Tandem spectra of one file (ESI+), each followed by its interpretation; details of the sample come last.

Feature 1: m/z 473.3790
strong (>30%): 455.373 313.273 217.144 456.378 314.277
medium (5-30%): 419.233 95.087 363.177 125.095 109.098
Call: Ion formula probably C27H53O6+. RT 470 s.

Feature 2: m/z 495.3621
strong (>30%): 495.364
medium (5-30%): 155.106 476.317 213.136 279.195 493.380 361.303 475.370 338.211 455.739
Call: Composition C27H52NaO6+; not identified further. Another ion of the same compound would help confirm this. RT 469 s.

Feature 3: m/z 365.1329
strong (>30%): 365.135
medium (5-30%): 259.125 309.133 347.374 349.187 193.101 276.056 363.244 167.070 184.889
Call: Ion formula probably C20H22NaO5+. Another ion of the same compound would help confirm this. RT 558 s.

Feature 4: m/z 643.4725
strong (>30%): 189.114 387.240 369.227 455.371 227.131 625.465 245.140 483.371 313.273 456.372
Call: Ion formula probably C36H67O9+. RT 495 s.

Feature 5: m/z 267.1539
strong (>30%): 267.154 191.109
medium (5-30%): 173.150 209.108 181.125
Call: Ion formula probably C13H24NaO4+. A better scan would help confirm this. RT 535 s.

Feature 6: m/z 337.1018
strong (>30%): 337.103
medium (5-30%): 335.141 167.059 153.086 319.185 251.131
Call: Ion formula probably C18H18NaO5+. Another ion of the same compound would help confirm this. RT 551 s.

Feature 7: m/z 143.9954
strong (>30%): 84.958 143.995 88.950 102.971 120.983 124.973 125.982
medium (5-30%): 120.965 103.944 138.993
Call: Reads as inorganic or metal-containing ion. Estimated probability 0.80. RT 601 s.

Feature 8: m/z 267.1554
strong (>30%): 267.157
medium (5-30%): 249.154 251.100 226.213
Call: Ion formula probably C15H23O4+. A better scan would help confirm this. RT 571 s.

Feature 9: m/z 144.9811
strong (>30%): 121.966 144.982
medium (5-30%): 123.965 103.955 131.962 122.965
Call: Reads as inorganic or metal-containing ion. Estimated probability 0.80. RT 596 s.

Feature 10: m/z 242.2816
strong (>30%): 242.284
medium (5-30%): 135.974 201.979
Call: Ion formula probably C16H36N+. A better scan would help confirm this. RT 490 s.

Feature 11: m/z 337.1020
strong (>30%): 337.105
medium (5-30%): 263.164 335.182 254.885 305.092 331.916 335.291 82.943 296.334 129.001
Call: Ion formula probably C18H18NaO5+. Another ion of the same compound would help confirm this. RT 550 s.

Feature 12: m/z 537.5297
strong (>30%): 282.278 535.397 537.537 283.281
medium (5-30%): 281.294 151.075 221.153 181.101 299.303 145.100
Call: Composition C34H69N2O2+; not identified further. A better scan would help confirm this. RT 534 s.

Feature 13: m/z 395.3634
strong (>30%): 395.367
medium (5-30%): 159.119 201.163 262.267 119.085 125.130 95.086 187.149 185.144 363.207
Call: Ion formula probably C29H47+. A better scan would help confirm this. RT 508 s.

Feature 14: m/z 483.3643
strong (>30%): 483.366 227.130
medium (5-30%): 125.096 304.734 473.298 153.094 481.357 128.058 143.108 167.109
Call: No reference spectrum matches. No confident formula. RT 466 s.

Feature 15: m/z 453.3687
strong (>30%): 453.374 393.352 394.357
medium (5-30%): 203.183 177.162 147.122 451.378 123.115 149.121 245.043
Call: Ion formula probably C31H49O2+. A better scan would help confirm this. Some main peaks are unassigned, so the spectrum may be mixed. RT 535 s.

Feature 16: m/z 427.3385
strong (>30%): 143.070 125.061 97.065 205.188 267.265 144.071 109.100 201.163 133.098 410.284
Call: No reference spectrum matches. No confident formula. RT 493 s.

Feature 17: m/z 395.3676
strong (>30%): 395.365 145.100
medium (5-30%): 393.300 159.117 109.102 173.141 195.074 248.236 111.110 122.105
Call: Ion formula probably C29H47+. A better scan would help confirm this. Some main peaks are unassigned, so the spectrum may be mixed. RT 503 s.

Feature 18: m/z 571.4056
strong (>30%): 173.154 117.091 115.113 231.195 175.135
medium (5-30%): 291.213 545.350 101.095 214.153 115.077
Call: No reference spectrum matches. No confident formula. By mass alone: 115.077 C6H11O2+. RT 511 s.

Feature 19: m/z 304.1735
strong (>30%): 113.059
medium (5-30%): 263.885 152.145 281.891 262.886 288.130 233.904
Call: Ion formula probably C14H26NO6+. Estimated probability 0.34. RT 553 s.

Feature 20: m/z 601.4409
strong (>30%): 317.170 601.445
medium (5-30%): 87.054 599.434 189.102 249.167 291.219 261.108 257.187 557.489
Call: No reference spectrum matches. No confident formula. By mass alone: 87.054 C3H7N2O+. RT 545 s.

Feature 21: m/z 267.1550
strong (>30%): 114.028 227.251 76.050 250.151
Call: C13H24NaO4+; most likely C13H24O4 as [M+Na]+. No structure assigned. A better scan would help confirm this. Estimated probability 0.78. RT 526 s.
Chance of each structure for C13H24O4 [M+Na]+: Brassylic acid, O=C(O)CCCCCCCCCCCC(=O)O 0.33; 7-Megastigmene-3,5,6,9-tetraol, CC(O)C=CC1(O)C(C)(C)CC(O)CC1(C)O 0.03; other 0.64

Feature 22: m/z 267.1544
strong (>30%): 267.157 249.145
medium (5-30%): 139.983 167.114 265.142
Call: Composition C13H24NaO4+; not identified further. A better scan would help confirm this. RT 518 s.

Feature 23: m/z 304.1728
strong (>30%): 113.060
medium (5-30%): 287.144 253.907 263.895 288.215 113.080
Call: Ion formula probably C14H26NO6+. A better scan would help confirm this. Estimated probability 0.60. RT 555 s.
Chance of each structure for C14H22O6 [M+NH4]+: C=C(C)C(=O)OCCOCCOCCOC(=O)C(=C)C 0.27; other 0.73

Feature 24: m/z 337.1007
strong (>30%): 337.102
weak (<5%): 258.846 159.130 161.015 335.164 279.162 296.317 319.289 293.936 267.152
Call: Ion formula probably C18H18NaO5+. Another ion of the same compound would help confirm this. RT 547 s.

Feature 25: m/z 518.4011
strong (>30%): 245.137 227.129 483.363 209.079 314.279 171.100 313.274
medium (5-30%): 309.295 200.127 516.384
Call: Composition C28H56NO7+; not identified further. Likely class: Glycerolipids. A better scan would help confirm this. Estimated probability 0.98. RT 465 s.

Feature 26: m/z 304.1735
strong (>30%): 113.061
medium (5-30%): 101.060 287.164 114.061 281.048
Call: C14H26NO6+; most likely C14H22O6 as [M+NH4]+. No structure assigned. A better scan would help confirm this. Estimated probability 0.73. RT 591 s.
Chance of each structure for C14H22O6 [M+NH4]+: C=C(C)C(=O)OCCOCCOCCOC(=O)C(=C)C 0.36; CC=CC(=O)OCCOCCOCCOC(=O)C=CC 0.03; other 0.61

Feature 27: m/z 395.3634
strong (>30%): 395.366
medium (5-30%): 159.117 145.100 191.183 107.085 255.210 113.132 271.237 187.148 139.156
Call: Ion formula probably C29H47+. A better scan would help confirm this. Estimated probability 0.78. RT 504 s.
Chance of each structure for C29H46 [M+H]+: CCC(C=CC(C)C1CCC2C3CC=C4CC=CCC4(C)C3CCC12C)C(C)C 0.09; CCC(C=CC(C)C1CCC2C3C=CC45CC4CCC5(C)C3CCC12C)C(C)C 0.07; CCC(C=CC(C)C1CCC2C3CC=C4C=CCCC4(C)C3CCC12C)C(C)C 0.06; CC=C(CCC(C)C1CCC2C3CC=C4C=CCCC4(C)C3CCC12C)C(C)C 0.03; other 0.75

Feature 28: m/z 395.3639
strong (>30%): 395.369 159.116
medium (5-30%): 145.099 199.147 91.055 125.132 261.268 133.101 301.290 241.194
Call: Ion formula probably C29H47+. A better scan would help confirm this. RT 507 s.

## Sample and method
MS platform: maXis
Method: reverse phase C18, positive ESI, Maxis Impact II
Run type: blank
Title: Lululemon clothes study
Repository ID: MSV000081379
